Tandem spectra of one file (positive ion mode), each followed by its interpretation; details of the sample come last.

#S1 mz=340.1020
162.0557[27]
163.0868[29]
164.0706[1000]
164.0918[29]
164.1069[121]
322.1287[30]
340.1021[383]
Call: Ion formula probably C15H18NO8+. RT = 446 s.
Peak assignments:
  164.0706 C9H10NO2+ loss of C6H8O6
  164.1069 C10H14NO+ loss of C5H4O7
  340.1021 C15H18NO8+ precursor

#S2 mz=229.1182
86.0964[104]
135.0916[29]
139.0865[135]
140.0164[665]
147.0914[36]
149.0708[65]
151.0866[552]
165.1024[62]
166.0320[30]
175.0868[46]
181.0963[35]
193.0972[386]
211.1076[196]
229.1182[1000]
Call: Likely formula C10H16N2O4 ([M+H]+, ion C10H17N2O4+). RT = 437 s.
Candidates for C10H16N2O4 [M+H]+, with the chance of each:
  0.21 1-(5,6-dimethylpyrazin-2-yl)butane-1,2,3,4-tetrol, Cc1ncc(C(O)C(O)C(O)CO)nc1C
  0.13 1-(5-ethylpyrazin-2-yl)butane-1,2,3,4-tetrol, CCc1cnc(C(O)C(O)C(O)CO)cn1
  0.03 CC(=O)c1ncc(C(C)C(O)C(O)CO)[nH]1
  0.63 none of these
Peak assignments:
  86.0964 C5H12N+ loss of C5H5NO4
  135.0916 C8H11N2+ loss of C2H6O4
  139.0865 C7H11N2O+ loss of C3H6O3
  147.0914 C9H11N2+ loss of CH6O4
  149.0708 C8H9N2O+ loss of C2H8O3
  151.0866 C8H11N2O+ loss of C2H6O3
  165.1024 C9H13N2O+ loss of CH2O2 + H2O
  175.0868 C10H11N2O+ loss of 3 H2O
  181.0963 C9H13N2O2+ loss of CH4O2
  193.0972 C10H13N2O2+ loss of 2 H2O
  211.1076 C10H15N2O3+ loss of H2O
  229.1182 C10H17N2O4+ precursor

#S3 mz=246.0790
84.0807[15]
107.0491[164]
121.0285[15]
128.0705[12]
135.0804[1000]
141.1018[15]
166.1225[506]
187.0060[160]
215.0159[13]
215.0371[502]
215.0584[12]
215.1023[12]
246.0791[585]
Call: Likely [4-[2-(methylamino)propyl]phenyl] hydrogen sulfate, CNC(C)Cc1ccc(OS(=O)(=O)O)cc1 (C10H15NO4S, [M+H]+). Class: Organic sulfuric acids and derivatives. RT = 446 s.
Candidates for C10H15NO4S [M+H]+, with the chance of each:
  0.77 [4-[2-(methylamino)propyl]phenyl] hydrogen sulfate, CNC(C)Cc1ccc(OS(=O)(=O)O)cc1
  0.23 none of these
Peak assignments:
  107.0491 C7H7O+ hydroxybenzyl
  135.0804 C9H11O+ loss of CH5NO3S
  166.1225 C10H16NO+ (*Oc1ccc(CC(C)NC)cc1)
  187.0060 C7H7O4S+ (*Cc1ccc(OS(=O)(=O)O)cc1)
  215.0371 C9H11O4S+ loss of CH5N
  246.0791 C10H16NO4S+ precursor

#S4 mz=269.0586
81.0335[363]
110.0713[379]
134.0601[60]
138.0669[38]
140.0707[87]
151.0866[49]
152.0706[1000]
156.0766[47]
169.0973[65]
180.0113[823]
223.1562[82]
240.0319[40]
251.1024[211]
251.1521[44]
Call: Ion formula probably C11H13N2O4S+. RT = 434 s.
Peak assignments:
  81.0335 C5H5O+ loss of C6H8N2O3S
  134.0601 C8H8NO+ loss of C3H5NO3S
  140.0707 C7H10NO2+ loss of C4H3NO2S
  151.0866 C8H11N2O+ loss of C3H2O3S
  152.0706 C8H10NO2+ loss of C3H3NO2S
  169.0973 C8H13N2O2+ loss of C3O2S
  180.0113 C8H6NO2S+ loss of C3H7NO2

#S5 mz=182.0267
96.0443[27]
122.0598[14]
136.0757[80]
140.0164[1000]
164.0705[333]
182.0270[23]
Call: Ion formula probably C8H8NO2S+. RT = 437 s.
Peak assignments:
  140.0164 C6H6NOS+ loss of C2H2O
  182.0270 C8H8NO2S+ precursor

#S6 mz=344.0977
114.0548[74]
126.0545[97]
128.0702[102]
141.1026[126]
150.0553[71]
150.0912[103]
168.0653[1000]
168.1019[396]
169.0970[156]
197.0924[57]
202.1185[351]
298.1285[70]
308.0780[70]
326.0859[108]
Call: Ion formula probably C14H18NO9+. RT = 437 s.
Peak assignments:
  114.0548 C5H8NO2+
  126.0545 C6H8NO2+
  128.0702 C6H10NO2+
  150.0553 C8H8NO2+ loss of C6H10O7
  150.0912 C9H12NO+ loss of C5H6O8
  168.0653 C8H10NO3+ loss of C6H8O6
  168.1019 C9H14NO2+ loss of C5H4O7
  326.0859 C14H16NO8+ loss of H2O

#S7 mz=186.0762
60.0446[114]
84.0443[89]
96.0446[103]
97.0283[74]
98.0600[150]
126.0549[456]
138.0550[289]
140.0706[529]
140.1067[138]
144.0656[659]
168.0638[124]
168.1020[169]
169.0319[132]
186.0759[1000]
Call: Ion formula C8H12NO4+; adduct and structure open. A better scan would help confirm this. RT = 434 s.
Peak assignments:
  60.0446 C2H6NO+ loss of C6H6O3
  84.0443 C4H6NO+ loss of C4H6O3
  96.0446 C5H6NO+ loss of C3H6O3
  97.0283 C5H5O2+ loss of C3H7NO2
  98.0600 C5H8NO+ loss of C3H4O3
  126.0549 C6H8NO2+ loss of C2H4O2
  138.0550 C7H8NO2+ loss of CH4O2
  140.0706 C7H10NO2+ loss of CH2O2
  144.0656 C6H10NO3+ loss of C2H2O
  186.0759 C8H12NO4+ precursor

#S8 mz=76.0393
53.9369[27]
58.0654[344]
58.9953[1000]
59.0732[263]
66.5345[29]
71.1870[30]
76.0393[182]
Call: Ion formula probably C2H6NO2+. Possibly formed in the source. Some main peaks are unassigned, so the spectrum may be mixed. RT = 447 s

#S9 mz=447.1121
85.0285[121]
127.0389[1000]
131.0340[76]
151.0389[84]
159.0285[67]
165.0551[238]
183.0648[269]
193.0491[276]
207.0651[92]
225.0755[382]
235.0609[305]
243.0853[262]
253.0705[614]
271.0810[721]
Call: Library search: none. Ranked ion formulas (unconfirmed): C18H23O13+, score 0.88. Assuming C18H23O13+: fragment formulas: 271.0810 C12H15O7+, 253.0705 C12H13O6+, 243.0853 C11H15O6+, 235.0609 C12H11O5+, 225.0755 C11H13O5+, 207.0651 C11H11O4+, 193.0491 C10H9O4+, 183.0648 C9H11O4+, 165.0551 C9H9O3+, 159.0285 C6H7O5+, 151.0389 C8H7O3+, 131.0340 C5H7O4+, 127.0389 C6H7O3+, 85.0285 C4H5O2+. Losses from the precursor: C6H8O6 to 271.0810. RT = 447 s

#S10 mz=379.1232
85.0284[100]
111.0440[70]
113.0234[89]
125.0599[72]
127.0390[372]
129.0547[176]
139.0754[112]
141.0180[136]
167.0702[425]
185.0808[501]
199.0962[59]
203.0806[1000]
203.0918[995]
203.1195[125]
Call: Likely formula C15H22O11 ([M+H]+, ion C15H23O11+). RT = 445 s.
Peak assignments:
  85.0284 C4H5O2+
  111.0440 C6H7O2+
  113.0234 C5H5O3+
  125.0599 C7H9O2+
  127.0390 C6H7O3+
  129.0547 C6H9O3+
  139.0754 C8H11O2+
  141.0180 C6H5O4+
  167.0702 C9H11O3+
  185.0808 C9H13O4+ loss of C6H10O7
  199.0962 C10H15O4+ loss of C5H8O7
  203.0918 C9H15O5+ loss of C6H8O6

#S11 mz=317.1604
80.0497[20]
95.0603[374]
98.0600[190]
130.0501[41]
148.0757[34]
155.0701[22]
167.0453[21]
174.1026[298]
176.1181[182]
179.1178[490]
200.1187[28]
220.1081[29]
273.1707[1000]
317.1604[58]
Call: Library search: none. Ranked ion formulas (unconfirmed): C16H21N4O3+, score 0.72. If right, neutral C16H20N4O3, [M+H]+. Assuming C16H21N4O3+: main product ions: 273.1707 C15H21N4O+, 179.1178 C10H15N2O+, 176.1181 C10H14N3+, 174.1026 C10H12N3+, 130.0501 C5H8NO3+, 98.0600 C5H8NO+, 95.0603 C5H7N2+. Losses from the precursor: CO2 to 273.1707. RT = 442 s

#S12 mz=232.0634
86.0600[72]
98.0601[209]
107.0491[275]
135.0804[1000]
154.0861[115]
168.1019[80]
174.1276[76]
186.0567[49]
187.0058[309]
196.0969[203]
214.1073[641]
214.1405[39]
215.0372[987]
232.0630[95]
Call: Likely formula C9H13NO4S ([M+H]+, ion C9H14NO4S+). RT = 441 s.
Peak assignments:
  86.0600 C4H8NO+ loss of C5H6O3S
  98.0601 C5H8NO+ loss of C4H6O3S
  107.0491 C7H7O+ loss of C2H7NO3S
  135.0804 C9H11O+ loss of H3NO3S
  154.0861 C8H12NO2+ loss of CH2O2S
  168.1019 C9H14NO2+ loss of O2S
  187.0058 C7H7O4S+ loss of C2H7N
  215.0372 C9H11O4S+ loss of NH3
  232.0630 C9H14NO4S+ precursor

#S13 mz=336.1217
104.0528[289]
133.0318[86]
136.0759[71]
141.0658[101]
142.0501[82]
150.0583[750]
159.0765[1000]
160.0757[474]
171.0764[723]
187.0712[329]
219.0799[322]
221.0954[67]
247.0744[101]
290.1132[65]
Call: Tentatively Ala-Asp-Met, CSCCC(NC(=O)C(CC(=O)O)NC(=O)C(C)N)C(=O)O or a related isomer (C12H21N3O6S, [M+H]+). RT = 434 s.
Candidates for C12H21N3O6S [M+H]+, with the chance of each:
  0.07 Asp-Ala-Met, CSCCC(NC(=O)C(C)NC(=O)C(N)CC(=O)O)C(=O)O
  0.04 Ala-Asp-Met, CSCCC(NC(=O)C(CC(=O)O)NC(=O)C(C)N)C(=O)O
  0.89 none of these
Peak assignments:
  104.0528 C4H10NS+
  133.0318 C5H9O2S+
  136.0759 C8H10NO+
  141.0658 C6H9N2O2+ loss of C6H13NO4S
  142.0501 C6H8NO3+ loss of C6H14N2O3S
  150.0583 C5H12NO2S+ loss of C7H10N2O4
  159.0765 C6H11N2O3+ loss of C6H11NO3S
  160.0757 C10H10NO+ loss of C2H12N2O5S
  171.0764 C7H11N2O3+ loss of C5H11NO3S
  187.0712 C7H11N2O4+ loss of C5H11NO2S
  219.0799 C8H15N2O3S+ loss of C4H7NO3
  221.0954 C8H17N2O3S+ loss of C4H5NO3
  247.0744 C9H15N2O4S+ loss of C3H7NO2

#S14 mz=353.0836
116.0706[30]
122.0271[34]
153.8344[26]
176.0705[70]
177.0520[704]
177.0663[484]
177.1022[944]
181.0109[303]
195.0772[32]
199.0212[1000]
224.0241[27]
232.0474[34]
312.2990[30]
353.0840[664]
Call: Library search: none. No formula scored well. Losses from the precursor: C6H8O6 to 177.0520. RT = 443 s

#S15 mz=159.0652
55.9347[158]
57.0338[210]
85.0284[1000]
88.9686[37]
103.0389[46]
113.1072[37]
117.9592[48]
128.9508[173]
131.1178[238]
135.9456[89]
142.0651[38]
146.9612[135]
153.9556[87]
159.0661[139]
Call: Likely formula C7H10O4 ([M+H]+, ion C7H11O4+). RT = 439 s.
Candidates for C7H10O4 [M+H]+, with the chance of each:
  0.06 ethyl 5-oxooxolane-2-carboxylate, CCOC(=O)C1CCC(=O)O1
  0.06 ethyl 2,4-dioxopentanoate, CCOC(=O)C(=O)CC(C)=O
  0.88 none of these
Peak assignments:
  57.0338 C3H5O+ loss of C4H6O3
  85.0284 C4H5O2+ loss of C3H6O2
  103.0389 C4H7O3+ loss of C3H4O
  159.0661 C7H11O4+ precursor

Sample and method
Organism: Homo sapiens
Material: urine
Treatment: smokers
Method: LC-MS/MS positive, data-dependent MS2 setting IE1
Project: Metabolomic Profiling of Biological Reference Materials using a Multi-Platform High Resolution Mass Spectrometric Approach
